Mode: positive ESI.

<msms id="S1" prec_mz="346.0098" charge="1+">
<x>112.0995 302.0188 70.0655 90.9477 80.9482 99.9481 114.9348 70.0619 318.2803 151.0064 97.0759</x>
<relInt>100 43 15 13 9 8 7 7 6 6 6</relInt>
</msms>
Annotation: Neutral losses: CO2 to 302.0188. By mass alone: 97.0759 C5H9N2+, 70.0655 C4H8N+. No formula scored well. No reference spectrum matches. RT = 5.5 min

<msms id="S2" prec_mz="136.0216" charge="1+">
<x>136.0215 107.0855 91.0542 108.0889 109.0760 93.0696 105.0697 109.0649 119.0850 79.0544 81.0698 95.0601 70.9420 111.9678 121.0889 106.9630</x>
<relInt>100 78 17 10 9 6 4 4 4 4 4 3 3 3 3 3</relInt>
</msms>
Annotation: No formula scored well. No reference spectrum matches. RT = 5.5 min

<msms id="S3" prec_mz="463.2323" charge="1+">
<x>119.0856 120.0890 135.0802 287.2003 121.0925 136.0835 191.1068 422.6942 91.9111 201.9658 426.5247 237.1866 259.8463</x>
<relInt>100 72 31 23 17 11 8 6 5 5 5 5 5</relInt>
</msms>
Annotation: Ion formula probably C25H35O8+. A better scan would help confirm this. Estimated probability 0.83. RT = 5.6 min.
Peaks:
- 119.0856: C9H11+
- 135.0802: C9H11O+
- 191.1068: C12H15O2+
- 287.2003: C19H27O2+

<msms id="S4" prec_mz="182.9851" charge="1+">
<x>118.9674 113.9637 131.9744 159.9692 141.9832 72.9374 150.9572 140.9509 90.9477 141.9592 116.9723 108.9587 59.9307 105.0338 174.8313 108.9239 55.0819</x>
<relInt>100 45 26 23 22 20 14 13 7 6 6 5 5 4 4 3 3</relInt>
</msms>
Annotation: Likely inorganic or metal-containing ion. Estimated probability 0.80. RT = 5.6 min

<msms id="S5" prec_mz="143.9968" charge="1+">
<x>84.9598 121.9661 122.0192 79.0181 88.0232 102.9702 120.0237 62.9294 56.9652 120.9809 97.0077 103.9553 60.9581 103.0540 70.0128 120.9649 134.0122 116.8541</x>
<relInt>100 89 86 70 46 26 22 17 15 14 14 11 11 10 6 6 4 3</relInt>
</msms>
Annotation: By mass alone: 79.0181 C5H3O+. No formula scored well. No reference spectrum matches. RT = 5.6 min

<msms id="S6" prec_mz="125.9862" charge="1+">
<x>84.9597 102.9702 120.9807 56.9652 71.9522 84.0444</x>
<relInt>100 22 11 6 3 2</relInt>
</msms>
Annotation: Likely calcium adduct ion: CaC3H4NO2+. Estimated probability 0.65. RT = 5.6 min

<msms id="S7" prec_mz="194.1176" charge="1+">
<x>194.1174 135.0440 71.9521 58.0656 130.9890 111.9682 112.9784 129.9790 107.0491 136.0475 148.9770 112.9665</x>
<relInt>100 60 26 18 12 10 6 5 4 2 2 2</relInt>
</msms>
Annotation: Ion C11H16NO2+, likely [M]+ of C11H16NO2; structure open. Estimated probability 0.81. RT = 5.7 min.
Peaks:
- 58.0656: C3H8N+
- 107.0491: C7H7O+ (C4H9NO lost)
- 135.0440: C8H7O2+ (C3H9N lost)
- 194.1174: precursor
Possible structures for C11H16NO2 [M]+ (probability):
- (4-carboxyphenyl)methyl-trimethylazanium, C[N+](C)(C)Cc1ccc(C(=O)O)cc1: 0.48
- (3-carboxyphenyl)methyl-trimethylazanium, C[N+](C)(C)Cc1cccc(C(=O)O)c1: 0.03
- something else: 0.49

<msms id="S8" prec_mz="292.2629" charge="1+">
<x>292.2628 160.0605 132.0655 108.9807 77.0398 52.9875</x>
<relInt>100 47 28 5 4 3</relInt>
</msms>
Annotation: No formula scored well. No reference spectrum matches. RT = 5.7 min

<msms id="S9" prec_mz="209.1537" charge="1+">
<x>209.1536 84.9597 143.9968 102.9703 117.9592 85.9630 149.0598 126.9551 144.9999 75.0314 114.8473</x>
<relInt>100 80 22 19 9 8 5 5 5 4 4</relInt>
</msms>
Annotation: Ion formula probably C13H21O2+. A better scan would help confirm this. Much of the strong signal is not assigned to this ion. RT = 5.7 min

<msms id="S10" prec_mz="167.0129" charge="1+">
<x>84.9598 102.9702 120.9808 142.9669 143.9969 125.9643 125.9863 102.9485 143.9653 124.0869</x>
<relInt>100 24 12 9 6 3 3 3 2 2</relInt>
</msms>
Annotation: Likely inorganic or metal-containing ion. Estimated probability 0.80. RT = 5.8 min

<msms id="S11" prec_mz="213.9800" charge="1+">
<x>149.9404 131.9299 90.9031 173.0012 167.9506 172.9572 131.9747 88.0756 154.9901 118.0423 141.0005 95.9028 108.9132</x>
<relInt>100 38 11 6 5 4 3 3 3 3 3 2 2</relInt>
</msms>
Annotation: Likely inorganic or metal-containing ion. Estimated probability 0.80. RT = 5.8 min

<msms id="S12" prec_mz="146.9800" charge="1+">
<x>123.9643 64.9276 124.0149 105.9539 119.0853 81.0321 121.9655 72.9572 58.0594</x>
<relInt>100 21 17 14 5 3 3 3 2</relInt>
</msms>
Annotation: Likely inorganic or metal-containing ion. Estimated probability 0.80. RT = 5.8 min

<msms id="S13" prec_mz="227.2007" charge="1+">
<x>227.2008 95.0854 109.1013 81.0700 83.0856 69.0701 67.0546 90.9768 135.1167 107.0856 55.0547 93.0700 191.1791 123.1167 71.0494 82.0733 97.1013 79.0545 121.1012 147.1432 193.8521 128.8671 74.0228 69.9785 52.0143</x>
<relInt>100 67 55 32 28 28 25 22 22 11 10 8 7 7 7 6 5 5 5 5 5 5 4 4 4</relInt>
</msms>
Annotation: Ion C14H27O2+, likely [M+H]+ of C14H26O2; structure open. Estimated probability 0.89. RT = 5.8 min.
Peaks:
- 55.0547: C4H7+
- 67.0546: C5H7+
- 69.0701: C5H9+
- 71.0494: C4H7O+
- 79.0545: C6H7+
- 81.0700: C6H9+
- 83.0856: C6H11+
- 93.0700: C7H9+
- 95.0854: C7H11+
- 97.1013: C7H13+
- 107.0856: C8H11+
- 109.1013: C8H13+
- 121.1012: C9H13+
- 123.1167: C9H15+
- 191.1791: C14H23+ (2 H2O lost)
- 227.2008: precursor
Possible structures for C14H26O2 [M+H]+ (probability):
- oxacyclopentadecan-8-one, O=C1CCCCCCCOCCCCCC1: 0.06
- 14-hydroxytetradec-9-en-2-one, CC(=O)CCCCCCC=CCCCCO: 0.05
- tetradeca-5,9-diene-1,14-diol, OCCCCC=CCCC=CCCCCO: 0.04
- something else: 0.85

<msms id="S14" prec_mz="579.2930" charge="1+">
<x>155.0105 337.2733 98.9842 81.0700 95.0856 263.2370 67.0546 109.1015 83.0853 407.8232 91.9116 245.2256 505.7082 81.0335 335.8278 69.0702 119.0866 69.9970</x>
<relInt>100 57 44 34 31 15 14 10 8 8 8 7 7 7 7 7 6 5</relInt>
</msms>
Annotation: Ion formula probably C27H48O11P+. Estimated probability 0.81. RT = 5.8 min.
Peaks:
- 67.0546: C5H7+
- 69.0702: C5H9+
- 81.0335: C5H5O+
- 81.0700: C6H9+
- 83.0853: C6H11+
- 95.0856: C7H11+
- 98.9842: H4O4P+
- 109.1015: C8H13+
- 155.0105: C3H8O5P+
- 245.2256: C18H29+
- 263.2370: C18H31O+
- 337.2733: C21H37O3+

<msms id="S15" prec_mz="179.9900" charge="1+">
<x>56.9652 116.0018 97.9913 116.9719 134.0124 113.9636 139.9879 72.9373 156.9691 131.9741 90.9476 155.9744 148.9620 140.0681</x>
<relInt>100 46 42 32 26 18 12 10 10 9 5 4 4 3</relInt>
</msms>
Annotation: Likely inorganic or metal-containing ion. Estimated probability 0.80. RT = 5.9 min

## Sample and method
Sample origin: Homo sapiens
Acquired on: Q Exactive
Study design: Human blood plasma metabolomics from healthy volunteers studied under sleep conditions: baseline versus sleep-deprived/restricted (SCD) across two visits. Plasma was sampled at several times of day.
Sample metadata: material: blood plasma; sampling clock time: 5:20; time: Visit1; extract: methanol-water (4:1); clinical group: sleep deprivation; method: C18 positive mode Q Exactive
Dataset: ONR Primary - Human-Plasma
Accession: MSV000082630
